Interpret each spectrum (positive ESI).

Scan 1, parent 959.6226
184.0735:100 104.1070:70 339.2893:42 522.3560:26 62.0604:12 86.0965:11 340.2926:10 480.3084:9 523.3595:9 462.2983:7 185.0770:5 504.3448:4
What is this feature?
Fragments with one fitting formula: 104.1070 C5H14NO+, 86.0965 C5H12N+, 62.0604 C2H8NO+. Commonly read as 104.1070 (choline), though other structures fit. Eluted at 5.2 min.

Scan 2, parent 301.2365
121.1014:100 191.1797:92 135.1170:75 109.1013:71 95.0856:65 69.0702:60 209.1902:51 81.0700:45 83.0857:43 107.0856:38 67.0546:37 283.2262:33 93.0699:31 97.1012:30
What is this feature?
Tentatively the lipid MG 14:1 (C17H32O4, [M+H]+). Eluted at 5.3 min.
Peaks: 67.0546 C5H7+ | 69.0702 C5H9+ | 81.0700 C6H9+ | 83.0857 C6H11+ | 93.0699 C7H9+ | 95.0856 C7H11+ | 97.1012 C7H13+ | 107.0856 C8H11+ (C9H22O4 lost) | 109.1013 C8H13+ (C9H20O4 lost) | 121.1014 C9H13+ (C8H20O4 lost) | 135.1170 C10H15+ (C7H18O4 lost) | 191.1797 C14H23+ (C3H10O4 lost) | 209.1902 C14H25O+ (C3H8O3 lost) | 283.2262 C17H31O3+ (H2O lost)

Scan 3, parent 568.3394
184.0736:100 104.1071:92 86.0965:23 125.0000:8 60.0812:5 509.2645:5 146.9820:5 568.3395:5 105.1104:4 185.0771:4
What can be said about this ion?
Tentatively the lipid LPC 22:6 (C30H50NO7P, [M+H]+). Eluted at 5.3 min.
Peaks: 60.0812 C3H10N+ | 86.0965 C5H12N+ | 104.1071 C5H14NO+ | 125.0000 C2H6O4P+ | 184.0736 C5H15NO4P+ | 509.2645 C27H42O7P+ (C3H9N lost) | 568.3395 C30H51NO7P+ (precursor)

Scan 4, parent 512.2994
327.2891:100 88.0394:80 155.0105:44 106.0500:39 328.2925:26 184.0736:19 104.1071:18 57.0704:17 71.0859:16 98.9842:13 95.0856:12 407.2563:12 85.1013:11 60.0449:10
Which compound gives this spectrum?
Tentatively the lipid LPS 17:0 (C23H46NO9P, [M+H]+). Eluted at 5.3 min.
Peaks: 57.0704 C4H9+ | 60.0449 C2H6NO+ | 71.0859 C5H11+ | 85.1013 C6H13+ | 88.0394 C3H6NO2+ | 95.0856 C7H11+ | 98.9842 H4O4P+ | 104.1071 C5H14NO+ | 106.0500 C3H8NO3+ | 155.0105 C3H8O5P+ | 184.0736 C5H15NO4P+ | 327.2891 C20H39O3+ (C3H8NO6P lost) | 407.2563 C20H40O6P+ (C3H7NO3 lost)

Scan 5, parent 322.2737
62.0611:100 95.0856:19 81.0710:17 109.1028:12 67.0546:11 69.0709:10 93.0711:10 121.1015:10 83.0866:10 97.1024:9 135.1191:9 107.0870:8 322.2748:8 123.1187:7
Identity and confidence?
Tentatively the lipid NAE 18:3 (C20H35NO2, [M+H]+). Eluted at 5.4 min.
Peaks: 62.0611 C2H8NO+ | 67.0546 C5H7+ | 69.0709 C5H9+ | 81.0710 C6H9+ | 83.0866 C6H11+ | 93.0711 C7H9+ | 95.0856 C7H11+ | 97.1024 C7H13+ | 121.1015 C9H13+ | 322.2748 C20H36NO2+ (precursor)

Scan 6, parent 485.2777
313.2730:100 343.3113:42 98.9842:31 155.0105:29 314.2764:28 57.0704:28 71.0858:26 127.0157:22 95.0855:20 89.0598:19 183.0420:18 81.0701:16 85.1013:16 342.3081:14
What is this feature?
Fragments with one fitting formula: 95.0855 C7H11+, 89.0598 C4H9O2+, 85.1013 C6H13+, 81.0701 C6H9+, 71.0858 C5H11+, 57.0704 C4H9+. Commonly read as 89.0598 (polyethylene glycol unit), though other structures fit. Eluted at 5.4 min.

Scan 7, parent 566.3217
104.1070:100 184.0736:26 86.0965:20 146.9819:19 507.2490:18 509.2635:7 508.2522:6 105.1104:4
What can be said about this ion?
C28H50NNaO7P+; most likely C28H50NO7P as [M+Na]+. No structure assigned. Eluted at 5.4 min.
Peaks: 86.0965 C5H12N+ | 104.1070 C5H14NO+ | 146.9819 C2H5NaO4P+ | 507.2490 C25H41NaO7P+ (C3H9N lost) | 509.2635 C25H43NaO7P+ (C3H7N lost)

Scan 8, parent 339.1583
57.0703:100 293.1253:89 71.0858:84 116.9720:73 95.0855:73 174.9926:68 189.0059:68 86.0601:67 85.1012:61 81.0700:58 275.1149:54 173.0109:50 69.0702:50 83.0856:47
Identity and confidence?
Fragments with one fitting formula: 95.0855 C7H11+, 86.0601 C4H8NO+, 85.1012 C6H13+, 83.0856 C6H11+, 81.0700 C6H9+, 71.0858 C5H11+, 69.0702 C5H9+, 57.0703 C4H9+. Eluted at 5.4 min.

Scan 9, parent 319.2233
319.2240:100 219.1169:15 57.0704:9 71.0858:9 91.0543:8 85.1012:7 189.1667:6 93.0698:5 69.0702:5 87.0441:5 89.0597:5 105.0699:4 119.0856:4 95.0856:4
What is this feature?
C18H32NaO3+; most likely C18H32O3 as [M+Na]+. No structure assigned. Eluted at 5.4 min.
Peaks: 57.0704 C4H9+ | 69.0702 C5H9+ | 71.0858 C5H11+ | 85.1012 C6H13+ | 87.0441 C4H7O2+ | 91.0543 C7H7+ | 93.0698 C7H9+ | 95.0856 C7H11+ | 105.0699 C8H9+ | 119.0856 C9H11+ | 319.2240 C18H32NaO3+ (precursor)

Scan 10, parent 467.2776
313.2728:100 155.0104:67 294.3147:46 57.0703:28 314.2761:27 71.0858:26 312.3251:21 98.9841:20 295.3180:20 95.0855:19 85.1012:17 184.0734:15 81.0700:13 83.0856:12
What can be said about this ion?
Best ion formula, uncertain: C22H44O8P+. Eluted at 5.5 min.
Peaks: 57.0703 C4H9+ | 71.0858 C5H11+ | 81.0700 C6H9+ | 83.0856 C6H11+ | 85.1012 C6H13+ | 95.0855 C7H11+ | 98.9841 H4O4P+ | 155.0104 C3H8O5P+ | 184.0734 C9H12O4+• | 313.2728 C19H37O3+ (C3H7O5P lost)

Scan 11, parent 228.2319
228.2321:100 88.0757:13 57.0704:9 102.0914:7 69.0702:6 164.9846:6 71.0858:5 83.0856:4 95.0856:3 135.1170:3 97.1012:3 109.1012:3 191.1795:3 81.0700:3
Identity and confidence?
Tentatively Tetradecanamide, CCCCCCCCCCCCCC(N)=O or a related isomer (C14H29NO, [M+H]+). Eluted at 5.5 min.
Possible structures for C14H29NO [M+H]+ (probability): Tetradecanamide, CCCCCCCCCCCCCC(N)=O 0.20 | none of these 0.80
Peaks: 57.0704 C4H9+ (C10H21NO lost) | 69.0702 C5H9+ (C9H21NO lost) | 71.0858 C5H11+ (C9H19NO lost) | 81.0700 C6H9+ (C8H21NO lost) | 83.0856 C6H11+ (C8H19NO lost) | 88.0757 C4H10NO+ (C10H20 lost) | 95.0856 C7H11+ (C7H19NO lost) | 97.1012 C7H13+ (C7H17NO lost) | 102.0914 C5H12NO+ (C9H18 lost) | 109.1012 C8H13+ (C6H17NO lost) | 228.2321 C14H30NO+ (precursor)

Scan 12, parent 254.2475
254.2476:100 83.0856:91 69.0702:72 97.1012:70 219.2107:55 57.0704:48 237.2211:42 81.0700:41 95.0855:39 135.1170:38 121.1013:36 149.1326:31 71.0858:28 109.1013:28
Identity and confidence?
C16H32NO+; most likely C16H31NO as [M+H]+. No structure assigned. Class: Fatty Acyls. Eluted at 5.5 min.
Peaks: 57.0704 C4H9+ (C12H23NO lost) | 69.0702 C5H9+ (C11H23NO lost) | 71.0858 C5H11+ (C11H21NO lost) | 81.0700 C6H9+ (C10H23NO lost) | 83.0856 C6H11+ (C10H21NO lost) | 95.0855 C7H11+ (C9H21NO lost) | 97.1012 C7H13+ (C9H19NO lost) | 109.1013 C8H13+ (C8H19NO lost) | 121.1013 C9H13+ (C7H19NO lost) | 135.1170 C10H15+ (C6H17NO lost) | 219.2107 C16H27+ (H2O + NH3 lost) | 237.2211 C16H29O+ (NH3 lost) | 254.2476 C16H32NO+ (precursor)

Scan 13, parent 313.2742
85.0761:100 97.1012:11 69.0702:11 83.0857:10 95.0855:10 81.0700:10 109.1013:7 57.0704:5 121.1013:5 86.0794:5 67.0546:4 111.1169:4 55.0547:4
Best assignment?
The ion is C19H37O3+. Some main peaks are unassigned, so the spectrum may be mixed. Eluted at 5.6 min.

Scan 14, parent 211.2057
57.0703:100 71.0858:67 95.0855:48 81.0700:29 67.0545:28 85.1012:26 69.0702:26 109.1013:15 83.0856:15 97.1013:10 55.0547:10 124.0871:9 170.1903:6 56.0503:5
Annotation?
Tentatively Myristic acid, CCCCCCCCCCCCCC(=O)O or a related isomer (C14H28O2, [M+H-H2O]+). Class: Fatty Acyls. Eluted at 5.7 min.
Possible structures for C14H28O2 [M+H-H2O]+ (probability): Myristic acid, CCCCCCCCCCCCCC(=O)O 0.66 | 2-hydroxytetradecan-5-one, CCCCCCCCCC(=O)CCC(C)O 0.08 | 1-hydroxytetradecan-4-one, CCCCCCCCCCC(=O)CCCO 0.05 | none of these 0.21
Peaks: 55.0547 C4H7+ (C10H20O lost) | 57.0703 C4H9+ (C10H18O lost) | 67.0545 C5H7+ (C9H20O lost) | 69.0702 C5H9+ (C9H18O lost) | 71.0858 C5H11+ (C9H16O lost) | 81.0700 C6H9+ (C8H18O lost) | 83.0856 C6H11+ (C8H16O lost) | 85.1012 C6H13+ (C8H14O lost) | 95.0855 C7H11+ (C7H16O lost) | 97.1013 C7H13+ (C7H14O lost) | 109.1013 C8H13+ (C6H14O lost)

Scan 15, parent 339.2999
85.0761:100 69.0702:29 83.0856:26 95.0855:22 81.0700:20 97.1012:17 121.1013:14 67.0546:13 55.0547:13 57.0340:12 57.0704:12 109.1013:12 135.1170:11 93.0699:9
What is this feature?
Fragments with one fitting formula: 135.1170 C10H15+, 121.1013 C9H13+, 109.1013 C8H13+, 97.1012 C7H13+, 95.0855 C7H11+, 93.0699 C7H9+, 85.0761 C4H9N2+, 83.0856 C6H11+, 81.0700 C6H9+, 69.0702 C5H9+, 67.0546 C5H7+, 57.0704 C4H9+, 57.0340 C3H5O+, 55.0547 C4H7+. Candidate ion formulas, none certain: C20H39N2O2+, score 0.45. Eluted at 5.7 min.

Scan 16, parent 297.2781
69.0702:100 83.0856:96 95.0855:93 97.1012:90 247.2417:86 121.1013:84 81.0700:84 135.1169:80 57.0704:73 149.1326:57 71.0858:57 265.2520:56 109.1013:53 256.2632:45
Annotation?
Tentatively the lipid FA 18:1 methyl ester (C19H36O2, [M+H]+). Eluted at 5.7 min.
Peaks: 57.0704 C4H9+ | 69.0702 C5H9+ | 71.0858 C5H11+ | 81.0700 C6H9+ | 83.0856 C6H11+ | 95.0855 C7H11+ | 97.1012 C7H13+ | 109.1013 C8H13+ (C11H24O2 lost) | 121.1013 C9H13+ (C10H24O2 lost) | 135.1169 C10H15+ (C9H22O2 lost) | 149.1326 C11H17+ (C8H20O2 lost) | 247.2417 C18H31+ (CH6O2 lost) | 265.2520 C18H33O+ (CH4O lost)

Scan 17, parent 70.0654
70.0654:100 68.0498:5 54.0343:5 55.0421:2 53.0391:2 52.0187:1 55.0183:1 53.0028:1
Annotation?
C4H8N+; most likely C4H7N as [M+H]+. No structure assigned. Eluted at 5.8 min.
Possible structures for C4H7N [M+H]+ (probability): 1-Pyrroline, C1=NCCC1 0.15 | 2-methylcyclopropan-1-imine, CC1CC1=N 0.04 | none of these 0.81
Peaks: 53.0391 C4H5+ (NH3 lost) | 54.0343 C3H4N+ (CH4 lost) | 70.0654 C4H8N+ (precursor)

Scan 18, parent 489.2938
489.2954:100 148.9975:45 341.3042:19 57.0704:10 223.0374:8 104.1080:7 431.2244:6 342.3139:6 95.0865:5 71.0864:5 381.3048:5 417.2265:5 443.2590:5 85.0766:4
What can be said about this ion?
C23H47NaO7P+; most likely C23H47O7P as [M+Na]+. No structure assigned. Eluted at 5.9 min.
Possible structures for C23H47O7P [M+Na]+ (probability): CCCCCCCCCCCCCCCCCC(=O)OCC(O)COP(=O)(O)OCC (in silico) 0.17 | CCCCCCCCCCCCCCCCCC(=O)OCC(O)COP(=O)(OC)OC (in silico) 0.03 | none of these 0.80
Peaks: 57.0704 C4H9+ | 71.0864 C5H11+ | 95.0865 C7H11+ | 148.9975 C2H7NaO4P+ | 341.3042 C21H41O3+ (C2H6NaO4P lost) | 489.2954 C23H47NaO7P+ (precursor)

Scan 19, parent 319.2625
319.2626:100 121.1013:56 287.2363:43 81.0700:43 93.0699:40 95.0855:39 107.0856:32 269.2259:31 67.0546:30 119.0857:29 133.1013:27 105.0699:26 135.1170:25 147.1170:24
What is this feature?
Tentatively the lipid FA 20:3;O methyl ester (C21H36O3, [M+H-H2O]+). Eluted at 5.9 min.
Peaks: 67.0546 C5H7+ | 81.0700 C6H9+ | 93.0699 C7H9+ | 95.0855 C7H11+ | 105.0699 C8H9+ | 107.0856 C8H11+ | 119.0857 C9H11+ | 121.1013 C9H13+ (C12H22O2 lost) | 133.1013 C10H13+ (C11H22O2 lost) | 135.1170 C10H15+ (C11H20O2 lost) | 147.1170 C11H15+ (C10H20O2 lost) | 269.2259 C20H29+ (CH6O2 lost) | 287.2363 C20H31O+ (CH4O lost) | 319.2626 C21H35O2+ (precursor)

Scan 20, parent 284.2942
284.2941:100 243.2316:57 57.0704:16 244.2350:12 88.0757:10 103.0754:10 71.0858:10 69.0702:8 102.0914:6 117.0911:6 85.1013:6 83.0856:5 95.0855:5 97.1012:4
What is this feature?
C18H38NO+; most likely C18H37NO as [M+H]+. No structure assigned. Eluted at 5.9 min.

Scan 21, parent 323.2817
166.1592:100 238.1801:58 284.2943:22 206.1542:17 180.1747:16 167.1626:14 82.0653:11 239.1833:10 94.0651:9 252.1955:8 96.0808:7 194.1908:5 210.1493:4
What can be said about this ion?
Fragments with one fitting formula: 166.1592 C11H20N+, 96.0808 C6H10N+, 94.0651 C6H8N+, 82.0653 C5H8N+. Eluted at 6.0 min.

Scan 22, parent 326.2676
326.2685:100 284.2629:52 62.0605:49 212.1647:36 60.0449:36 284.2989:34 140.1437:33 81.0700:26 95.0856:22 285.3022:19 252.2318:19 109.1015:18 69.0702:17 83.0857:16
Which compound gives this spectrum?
The ion is C19H36NO3+. Eluted at 6.0 min.
Peaks: 60.0449 C2H6NO+ | 62.0605 C2H8NO+ | 69.0702 C5H9+ | 81.0700 C6H9+ | 83.0857 C6H11+ | 95.0856 C7H11+ | 109.1015 C8H13+ | 140.1437 C9H18N+ (C10H18O3 lost) | 212.1647 C12H22NO2+ (C7H14O lost) | 252.2318 C16H30NO+ (C3H6O2 lost) | 326.2685 C19H36NO3+ (precursor)

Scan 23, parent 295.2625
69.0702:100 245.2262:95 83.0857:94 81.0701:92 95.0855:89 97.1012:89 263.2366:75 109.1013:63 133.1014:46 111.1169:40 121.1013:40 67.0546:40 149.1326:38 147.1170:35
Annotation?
Tentatively the lipid FA 18:1;O methyl ester (C19H36O3, [M+H-H2O]+). Eluted at 6.0 min.
Peaks: 67.0546 C5H7+ | 69.0702 C5H9+ | 81.0701 C6H9+ | 83.0857 C6H11+ | 95.0855 C7H11+ | 97.1012 C7H13+ (C12H22O2 lost) | 109.1013 C8H13+ (C11H22O2 lost) | 111.1169 C8H15+ (C11H20O2 lost) | 121.1013 C9H13+ (C10H22O2 lost) | 133.1014 C10H13+ (C9H22O2 lost) | 147.1170 C11H15+ (C8H20O2 lost) | 149.1326 C11H17+ (C8H18O2 lost) | 245.2262 C18H29+ (CH6O2 lost) | 263.2366 C18H31O+ (CH4O lost)

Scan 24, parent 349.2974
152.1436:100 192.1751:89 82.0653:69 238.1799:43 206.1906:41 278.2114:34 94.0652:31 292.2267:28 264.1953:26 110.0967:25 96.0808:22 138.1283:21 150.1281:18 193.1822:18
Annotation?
Fragments with one fitting formula: 152.1436 C10H18N+, 150.1281 C10H16N+, 138.1283 C9H16N+, 110.0967 C7H12N+, 96.0808 C6H10N+, 94.0652 C6H8N+, 82.0653 C5H8N+. Eluted at 6.0 min.

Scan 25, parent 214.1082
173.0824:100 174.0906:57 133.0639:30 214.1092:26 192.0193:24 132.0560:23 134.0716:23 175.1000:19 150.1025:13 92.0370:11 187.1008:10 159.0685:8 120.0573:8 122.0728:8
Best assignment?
Best ion formula, uncertain: C11H12N5+. Eluted at 6.1 min.
Peaks: 92.0370 C5H4N2+• | 132.0560 C7H6N3+ (C4H6N2 lost) | 133.0639 C7H7N3+• | 134.0716 C7H8N3+ (C4H4N2 lost) | 173.0824 C9H9N4+ (C2H3N lost) | 174.0906 C9H10N4+• | 214.1092 C11H12N5+ (precursor)

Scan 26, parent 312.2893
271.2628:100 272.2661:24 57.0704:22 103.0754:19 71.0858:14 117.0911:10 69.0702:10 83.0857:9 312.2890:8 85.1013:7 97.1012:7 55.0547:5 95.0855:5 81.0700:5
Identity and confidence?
Best ion formula, uncertain: C19H38NO2+. Eluted at 6.1 min.
Peaks: 55.0547 C4H7+ | 57.0704 C4H9+ | 69.0702 C5H9+ | 71.0858 C5H11+ | 81.0700 C6H9+ | 83.0857 C6H11+ | 85.1013 C6H13+ | 95.0855 C7H11+ | 97.1012 C7H13+ | 103.0754 C5H11O2+ | 117.0911 C6H13O2+ (C13H25N lost) | 271.2628 C17H35O2+ (C2H3N lost) | 312.2890 C19H38NO2+ (precursor)

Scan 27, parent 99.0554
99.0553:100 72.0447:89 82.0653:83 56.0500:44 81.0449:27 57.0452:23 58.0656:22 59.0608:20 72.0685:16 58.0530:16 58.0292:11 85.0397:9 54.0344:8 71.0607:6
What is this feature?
C4H7N2O+; most likely C4H6N2O as [M+H]+. No structure assigned. Eluted at 6.2 min.
Peaks: 54.0344 C3H4N+ (CH3NO lost) | 56.0500 C3H6N+ (HNCO lost) | 57.0452 C2H5N2+ (C2H2O lost) | 58.0292 C2H4NO+ (C2H3N lost) | 71.0607 C3H7N2+ (CO lost) | 72.0447 C3H6NO+ (HCN lost) | 81.0449 C4H5N2+ (H2O lost) | 85.0397 C3H5N2O+ (CH2 lost) | 99.0553 C4H7N2O+ (precursor)

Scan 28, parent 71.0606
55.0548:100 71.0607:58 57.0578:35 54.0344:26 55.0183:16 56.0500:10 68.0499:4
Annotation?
C3H7N2+; most likely C3H6N2 as [M+H]+. No structure assigned. Eluted at 6.2 min.

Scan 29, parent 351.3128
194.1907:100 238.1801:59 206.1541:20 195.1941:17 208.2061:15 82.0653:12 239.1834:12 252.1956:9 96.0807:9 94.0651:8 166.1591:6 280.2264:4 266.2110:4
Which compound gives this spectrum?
Fragments with one fitting formula: 166.1591 C11H20N+, 96.0807 C6H10N+, 94.0651 C6H8N+, 82.0653 C5H8N+. Eluted at 6.2 min.

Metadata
Species: Mus musculus
Mass spectrometer: Q-Exactive
Preparation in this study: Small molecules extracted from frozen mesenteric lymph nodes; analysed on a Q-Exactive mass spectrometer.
Material: mesenteric lymph node
Latitude and longitude as deposited: 32.84 N, 117.26 W
Medium: high-fat diet
Time: 6 weeks
Treatment: IHH exposure in chamber
Genotype: LDLR knockout
Study: Mouse Mesenteric Lymph Node Metabolites
Tags: Mouse, Lymph Node
Repository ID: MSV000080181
